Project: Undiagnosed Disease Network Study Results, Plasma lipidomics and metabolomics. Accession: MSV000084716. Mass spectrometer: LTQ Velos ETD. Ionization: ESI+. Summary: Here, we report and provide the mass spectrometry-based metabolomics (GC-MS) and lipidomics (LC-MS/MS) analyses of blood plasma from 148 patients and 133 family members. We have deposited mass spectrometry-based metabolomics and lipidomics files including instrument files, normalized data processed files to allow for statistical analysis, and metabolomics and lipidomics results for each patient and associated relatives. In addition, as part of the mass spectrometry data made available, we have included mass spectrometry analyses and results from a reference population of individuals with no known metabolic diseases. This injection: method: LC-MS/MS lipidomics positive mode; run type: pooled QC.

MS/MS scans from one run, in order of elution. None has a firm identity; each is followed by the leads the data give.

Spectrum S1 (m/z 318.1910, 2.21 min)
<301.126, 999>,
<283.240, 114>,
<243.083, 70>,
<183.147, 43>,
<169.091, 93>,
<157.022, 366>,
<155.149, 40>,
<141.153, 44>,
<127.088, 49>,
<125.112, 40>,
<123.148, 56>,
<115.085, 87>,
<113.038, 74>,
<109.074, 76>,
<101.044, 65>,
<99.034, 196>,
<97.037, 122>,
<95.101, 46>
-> Composition C15H28NO6+; not identified further. This scan alone may not settle the call. Some main peaks are unassigned, so the spectrum may be mixed.

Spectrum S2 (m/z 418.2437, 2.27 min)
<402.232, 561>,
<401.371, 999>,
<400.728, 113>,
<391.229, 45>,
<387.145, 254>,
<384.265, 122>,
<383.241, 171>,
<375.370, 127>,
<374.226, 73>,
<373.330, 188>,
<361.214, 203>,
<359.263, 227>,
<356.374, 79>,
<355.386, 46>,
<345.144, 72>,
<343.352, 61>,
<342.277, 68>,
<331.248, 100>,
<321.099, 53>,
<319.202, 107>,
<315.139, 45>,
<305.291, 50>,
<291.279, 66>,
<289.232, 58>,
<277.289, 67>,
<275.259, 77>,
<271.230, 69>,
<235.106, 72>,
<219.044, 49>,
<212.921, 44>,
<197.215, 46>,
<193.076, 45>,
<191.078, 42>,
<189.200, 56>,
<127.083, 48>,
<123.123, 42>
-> Best ion formula, uncertain: C20H36NO8+. This scan alone may not settle the call. Some main peaks are unassigned, so the spectrum may be mixed.

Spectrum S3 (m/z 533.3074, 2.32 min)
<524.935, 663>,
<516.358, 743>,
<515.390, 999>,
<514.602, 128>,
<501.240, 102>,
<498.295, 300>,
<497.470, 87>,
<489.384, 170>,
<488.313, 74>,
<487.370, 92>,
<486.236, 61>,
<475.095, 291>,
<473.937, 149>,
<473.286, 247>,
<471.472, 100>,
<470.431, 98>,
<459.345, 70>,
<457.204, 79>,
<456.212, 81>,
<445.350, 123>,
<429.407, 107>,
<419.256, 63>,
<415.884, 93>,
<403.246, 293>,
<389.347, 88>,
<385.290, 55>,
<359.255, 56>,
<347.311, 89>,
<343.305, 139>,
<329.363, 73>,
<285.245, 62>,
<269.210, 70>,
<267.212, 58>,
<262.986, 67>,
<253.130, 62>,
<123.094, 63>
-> Best ion formula, uncertain: C28H46NaO8+. This scan alone may not settle the call.

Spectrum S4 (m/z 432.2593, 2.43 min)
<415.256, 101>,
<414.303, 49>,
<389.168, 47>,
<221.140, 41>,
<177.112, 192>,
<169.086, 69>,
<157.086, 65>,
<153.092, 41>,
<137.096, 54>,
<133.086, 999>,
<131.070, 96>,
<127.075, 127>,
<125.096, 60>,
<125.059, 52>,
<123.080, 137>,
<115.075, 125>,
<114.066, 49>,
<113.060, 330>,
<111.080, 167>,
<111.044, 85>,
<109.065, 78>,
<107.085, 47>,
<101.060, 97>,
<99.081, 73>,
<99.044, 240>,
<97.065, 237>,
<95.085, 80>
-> Candidate ion formulas, none certain: C21H38NO8+ (100% of fragment height). Top candidate: [M+NH4]+ of C21H34O8. Assuming C21H38NO8+: main product ions: 177.112 C8H17O4+, 169.086 C9H13O3+, 157.086 C8H13O3+, 137.096 C9H13O+, 133.086 C6H13O3+, 131.070 C6H11O3+, 127.075 C7H11O2+, 125.096 C8H13O+, 125.059 C7H9O2+, 123.080 C8H11O+, 115.075 C6H11O2+, 113.060 C6H9O2+, 111.080 C7H11O+, 111.044 C6H7O2+, 109.065 C7H9O+, 107.085 C8H11+, 101.060 C5H9O2+, 99.081 C6H11O+, 99.044 C5H7O2+, 97.065 C6H9O+, 95.085 C7H11+. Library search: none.

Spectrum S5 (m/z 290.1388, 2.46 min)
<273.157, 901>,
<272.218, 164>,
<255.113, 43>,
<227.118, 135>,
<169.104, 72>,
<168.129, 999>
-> Composition C16H20NO4+; not identified further. This scan alone may not settle the call.

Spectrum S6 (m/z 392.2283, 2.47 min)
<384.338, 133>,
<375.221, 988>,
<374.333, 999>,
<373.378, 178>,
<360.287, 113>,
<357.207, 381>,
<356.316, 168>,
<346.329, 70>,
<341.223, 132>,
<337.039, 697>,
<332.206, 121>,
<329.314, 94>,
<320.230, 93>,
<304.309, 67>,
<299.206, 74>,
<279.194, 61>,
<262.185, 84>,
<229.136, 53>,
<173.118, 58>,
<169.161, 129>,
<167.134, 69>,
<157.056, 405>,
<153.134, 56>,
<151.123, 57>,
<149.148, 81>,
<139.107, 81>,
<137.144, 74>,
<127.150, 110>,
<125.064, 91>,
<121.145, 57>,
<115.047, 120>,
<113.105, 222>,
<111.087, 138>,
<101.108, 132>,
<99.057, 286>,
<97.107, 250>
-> Small ions: 173.118 C9H17O3+, 151.123 C9H15N2+, 101.108 C5H13N2+. No formula scored well. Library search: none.

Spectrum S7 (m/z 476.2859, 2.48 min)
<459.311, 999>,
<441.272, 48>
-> Best ion formula, uncertain: C23H42NO9+. This scan alone may not settle the call. Some main peaks are unassigned, so the spectrum may be mixed.

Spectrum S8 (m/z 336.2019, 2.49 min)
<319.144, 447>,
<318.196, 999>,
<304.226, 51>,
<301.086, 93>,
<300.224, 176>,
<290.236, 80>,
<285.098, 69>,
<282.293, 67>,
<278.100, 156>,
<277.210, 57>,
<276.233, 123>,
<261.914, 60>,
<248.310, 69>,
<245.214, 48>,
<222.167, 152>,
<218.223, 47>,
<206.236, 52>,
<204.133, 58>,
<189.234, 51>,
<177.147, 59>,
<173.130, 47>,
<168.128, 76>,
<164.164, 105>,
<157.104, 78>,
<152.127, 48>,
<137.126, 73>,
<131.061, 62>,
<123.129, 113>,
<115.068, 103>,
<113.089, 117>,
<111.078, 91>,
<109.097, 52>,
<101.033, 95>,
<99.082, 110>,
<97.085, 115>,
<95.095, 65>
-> Best ion formula, uncertain: C15H30NO7+. Another ion of the same compound would help confirm this.
